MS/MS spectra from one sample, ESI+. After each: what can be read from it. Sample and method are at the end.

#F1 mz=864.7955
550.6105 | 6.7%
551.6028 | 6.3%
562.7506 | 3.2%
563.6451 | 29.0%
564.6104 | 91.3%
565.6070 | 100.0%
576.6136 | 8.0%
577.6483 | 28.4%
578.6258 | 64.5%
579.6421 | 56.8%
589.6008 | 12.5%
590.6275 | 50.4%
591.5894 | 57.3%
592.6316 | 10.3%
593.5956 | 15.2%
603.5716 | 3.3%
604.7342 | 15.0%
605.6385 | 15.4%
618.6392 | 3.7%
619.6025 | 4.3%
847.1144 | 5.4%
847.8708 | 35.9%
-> Tentative composition C54H104NO6+. What was isolated is the M+2 isotope of that ion. Observed at 28.0 min.

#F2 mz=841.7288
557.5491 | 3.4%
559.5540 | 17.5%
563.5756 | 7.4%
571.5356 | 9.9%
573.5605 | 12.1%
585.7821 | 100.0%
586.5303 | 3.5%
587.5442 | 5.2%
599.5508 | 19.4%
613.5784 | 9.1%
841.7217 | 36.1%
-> The ion is C52H98NaO6+. This scan alone may not settle the call. Much of the strong signal is not assigned to this ion. Observed at 28.0 min.

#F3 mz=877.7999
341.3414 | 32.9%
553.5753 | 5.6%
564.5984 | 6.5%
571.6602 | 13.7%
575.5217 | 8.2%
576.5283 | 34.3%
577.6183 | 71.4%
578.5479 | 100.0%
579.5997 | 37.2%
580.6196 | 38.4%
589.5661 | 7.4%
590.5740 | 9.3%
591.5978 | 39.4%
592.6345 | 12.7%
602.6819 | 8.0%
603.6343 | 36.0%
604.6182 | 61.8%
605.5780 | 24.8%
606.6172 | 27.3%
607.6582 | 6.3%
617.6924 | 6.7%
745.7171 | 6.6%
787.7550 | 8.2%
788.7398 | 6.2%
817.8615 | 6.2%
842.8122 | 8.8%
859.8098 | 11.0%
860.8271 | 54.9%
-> Tentative composition C54H105N2O6+. This scan alone may not settle the call. Observed at 28.1 min.

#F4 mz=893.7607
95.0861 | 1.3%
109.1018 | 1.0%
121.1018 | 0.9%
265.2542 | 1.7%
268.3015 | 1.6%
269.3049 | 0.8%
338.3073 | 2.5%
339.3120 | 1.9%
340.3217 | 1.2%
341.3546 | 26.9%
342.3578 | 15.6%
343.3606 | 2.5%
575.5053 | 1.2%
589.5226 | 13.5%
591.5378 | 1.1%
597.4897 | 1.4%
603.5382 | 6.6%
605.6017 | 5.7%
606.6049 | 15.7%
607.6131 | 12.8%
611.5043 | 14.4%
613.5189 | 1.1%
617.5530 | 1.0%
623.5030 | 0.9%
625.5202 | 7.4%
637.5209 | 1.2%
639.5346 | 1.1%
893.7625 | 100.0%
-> Tentative composition C56H102NaO6+. Observed at 28.1 min.

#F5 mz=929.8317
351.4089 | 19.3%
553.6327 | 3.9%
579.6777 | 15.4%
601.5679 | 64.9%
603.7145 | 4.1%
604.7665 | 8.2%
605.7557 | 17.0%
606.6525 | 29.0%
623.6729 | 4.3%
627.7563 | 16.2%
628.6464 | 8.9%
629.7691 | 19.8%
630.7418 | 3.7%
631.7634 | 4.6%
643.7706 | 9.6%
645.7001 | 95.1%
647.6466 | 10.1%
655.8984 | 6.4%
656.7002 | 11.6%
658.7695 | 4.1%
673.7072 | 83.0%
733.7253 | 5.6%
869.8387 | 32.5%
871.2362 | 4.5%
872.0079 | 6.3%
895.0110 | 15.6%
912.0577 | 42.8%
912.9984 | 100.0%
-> Tentative composition C58H109N2O6+. This ion alone may not settle the call. Observed at 28.1 min.

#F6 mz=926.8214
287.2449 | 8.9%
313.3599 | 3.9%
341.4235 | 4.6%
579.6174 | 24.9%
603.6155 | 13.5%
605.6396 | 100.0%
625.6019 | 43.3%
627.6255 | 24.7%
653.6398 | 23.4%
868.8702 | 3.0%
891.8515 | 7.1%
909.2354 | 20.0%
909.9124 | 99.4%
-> Tentative composition C59H108NO6+. This scan alone may not settle the call. Observed at 28.2 min.

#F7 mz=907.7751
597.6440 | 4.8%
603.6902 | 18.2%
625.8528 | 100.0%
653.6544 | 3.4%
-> The ion is C57H104NaO6+. This scan alone may not settle the call. Observed at 28.2 min.

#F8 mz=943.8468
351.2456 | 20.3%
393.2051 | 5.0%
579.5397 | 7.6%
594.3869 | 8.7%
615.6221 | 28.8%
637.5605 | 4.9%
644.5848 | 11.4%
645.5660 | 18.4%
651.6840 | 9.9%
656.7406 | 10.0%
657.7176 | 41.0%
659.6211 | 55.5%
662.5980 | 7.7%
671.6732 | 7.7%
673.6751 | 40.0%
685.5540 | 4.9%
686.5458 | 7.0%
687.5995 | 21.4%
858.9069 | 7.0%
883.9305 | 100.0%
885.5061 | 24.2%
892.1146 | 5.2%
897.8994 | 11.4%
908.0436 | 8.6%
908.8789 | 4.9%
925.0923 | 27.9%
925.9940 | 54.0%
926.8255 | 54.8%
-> Tentative composition C59H111N2O6+. This ion alone may not settle the call. Observed at 28.2 min.

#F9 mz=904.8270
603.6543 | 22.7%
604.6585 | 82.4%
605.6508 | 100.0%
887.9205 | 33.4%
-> The ion is C57H108NO6+. What was isolated is the M+2 isotope of that ion. Observed at 28.2 min.

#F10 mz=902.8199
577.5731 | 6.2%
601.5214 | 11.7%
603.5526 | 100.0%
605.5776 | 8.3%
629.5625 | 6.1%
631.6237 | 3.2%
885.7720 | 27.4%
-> The ion is C57H108NO6+. This scan alone may not settle the call. Observed at 28.3 min.

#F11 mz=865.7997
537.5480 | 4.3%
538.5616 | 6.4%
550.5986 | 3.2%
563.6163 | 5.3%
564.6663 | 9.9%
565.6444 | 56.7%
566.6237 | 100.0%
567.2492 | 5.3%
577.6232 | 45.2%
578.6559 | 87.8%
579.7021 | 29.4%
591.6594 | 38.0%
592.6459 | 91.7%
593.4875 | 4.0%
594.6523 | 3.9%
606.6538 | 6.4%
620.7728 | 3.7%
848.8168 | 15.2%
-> Tentative composition C53H105N2O6+. This scan alone may not settle the call. Observed at 28.3 min.

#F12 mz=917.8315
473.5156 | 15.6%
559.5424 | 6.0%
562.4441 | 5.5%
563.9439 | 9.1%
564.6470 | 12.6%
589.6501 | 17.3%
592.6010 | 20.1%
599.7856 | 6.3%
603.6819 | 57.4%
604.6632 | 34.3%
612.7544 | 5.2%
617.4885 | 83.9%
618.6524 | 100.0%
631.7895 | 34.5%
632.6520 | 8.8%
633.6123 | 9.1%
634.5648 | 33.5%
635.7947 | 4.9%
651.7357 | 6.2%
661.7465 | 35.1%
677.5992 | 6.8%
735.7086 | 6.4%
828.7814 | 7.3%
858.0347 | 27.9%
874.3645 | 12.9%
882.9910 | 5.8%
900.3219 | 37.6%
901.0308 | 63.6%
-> Tentative composition C57H109N2O6+. This ion alone may not settle the call. Observed at 28.4 min.

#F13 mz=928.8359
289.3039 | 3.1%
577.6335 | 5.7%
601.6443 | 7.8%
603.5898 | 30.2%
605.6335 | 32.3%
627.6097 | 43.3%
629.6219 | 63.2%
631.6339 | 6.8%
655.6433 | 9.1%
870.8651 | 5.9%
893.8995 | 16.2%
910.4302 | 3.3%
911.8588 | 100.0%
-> Peaks explained: 655.6433 C45H83O2+, 627.6097 C43H79O2+. Tentative composition C59H110NO6+. Observed at 28.4 min.

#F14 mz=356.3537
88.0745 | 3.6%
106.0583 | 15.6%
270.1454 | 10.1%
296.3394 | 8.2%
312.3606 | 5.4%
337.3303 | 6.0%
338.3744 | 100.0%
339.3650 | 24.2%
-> The ion is C22H46NO2+. Much of the strong signal is not assigned to this ion. Observed at 28.4 min.

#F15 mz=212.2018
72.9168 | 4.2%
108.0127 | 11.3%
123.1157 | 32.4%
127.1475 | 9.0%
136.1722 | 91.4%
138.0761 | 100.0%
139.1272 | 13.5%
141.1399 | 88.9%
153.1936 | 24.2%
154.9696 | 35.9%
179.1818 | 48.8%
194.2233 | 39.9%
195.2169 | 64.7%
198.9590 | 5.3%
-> Tentative composition C13H26NO+. This scan alone may not settle the call. Much of the strong signal is not assigned to this ion. Observed at 28.4 min.

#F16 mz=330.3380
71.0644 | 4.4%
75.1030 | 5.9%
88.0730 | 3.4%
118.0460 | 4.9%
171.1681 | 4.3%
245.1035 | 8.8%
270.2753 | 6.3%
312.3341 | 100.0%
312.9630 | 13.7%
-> Tentative composition C20H44NO2+. Much of the strong signal is not assigned to this ion. Observed at 28.4 min.

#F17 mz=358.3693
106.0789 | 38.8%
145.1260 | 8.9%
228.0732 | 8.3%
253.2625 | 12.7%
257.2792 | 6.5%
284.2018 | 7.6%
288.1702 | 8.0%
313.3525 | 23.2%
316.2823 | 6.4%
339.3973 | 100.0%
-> Tentative composition C22H48NO2+. Observed at 28.4 min.

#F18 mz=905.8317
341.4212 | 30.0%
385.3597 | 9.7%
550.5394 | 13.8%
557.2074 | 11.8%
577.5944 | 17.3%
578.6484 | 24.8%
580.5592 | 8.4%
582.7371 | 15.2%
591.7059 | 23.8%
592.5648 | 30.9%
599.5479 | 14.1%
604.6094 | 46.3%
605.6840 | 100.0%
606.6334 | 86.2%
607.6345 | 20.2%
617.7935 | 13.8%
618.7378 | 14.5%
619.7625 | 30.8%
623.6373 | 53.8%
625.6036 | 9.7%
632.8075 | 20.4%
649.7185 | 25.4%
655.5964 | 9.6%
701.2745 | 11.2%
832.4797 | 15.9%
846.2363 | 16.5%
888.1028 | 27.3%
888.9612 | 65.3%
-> Tentative composition C56H109N2O6+. This ion alone may not settle the call. Observed at 28.5 min.

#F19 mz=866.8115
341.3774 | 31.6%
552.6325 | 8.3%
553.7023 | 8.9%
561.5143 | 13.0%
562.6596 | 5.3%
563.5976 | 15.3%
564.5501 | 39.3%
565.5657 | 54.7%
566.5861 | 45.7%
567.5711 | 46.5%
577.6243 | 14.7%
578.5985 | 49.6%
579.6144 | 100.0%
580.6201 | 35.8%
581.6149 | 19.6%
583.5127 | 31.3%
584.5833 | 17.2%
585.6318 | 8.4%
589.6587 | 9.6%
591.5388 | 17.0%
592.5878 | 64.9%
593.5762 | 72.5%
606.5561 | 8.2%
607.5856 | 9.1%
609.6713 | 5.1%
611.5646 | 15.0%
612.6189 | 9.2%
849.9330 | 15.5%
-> Tentative composition C54H106NO6+. What was isolated is the M+2 isotope of that ion. Observed at 28.5 min.

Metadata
Source: Homo sapiens
Acquired on: LTQ Orbitrap Velos
Study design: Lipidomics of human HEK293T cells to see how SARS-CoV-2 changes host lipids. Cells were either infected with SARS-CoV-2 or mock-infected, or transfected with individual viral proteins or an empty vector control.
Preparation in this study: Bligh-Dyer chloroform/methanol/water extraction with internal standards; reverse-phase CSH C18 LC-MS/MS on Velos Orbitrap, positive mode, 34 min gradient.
Material: cells
Treatment: viral protein NSP6 plasmid
Time: 48 h
Strain: HEK293T
Title: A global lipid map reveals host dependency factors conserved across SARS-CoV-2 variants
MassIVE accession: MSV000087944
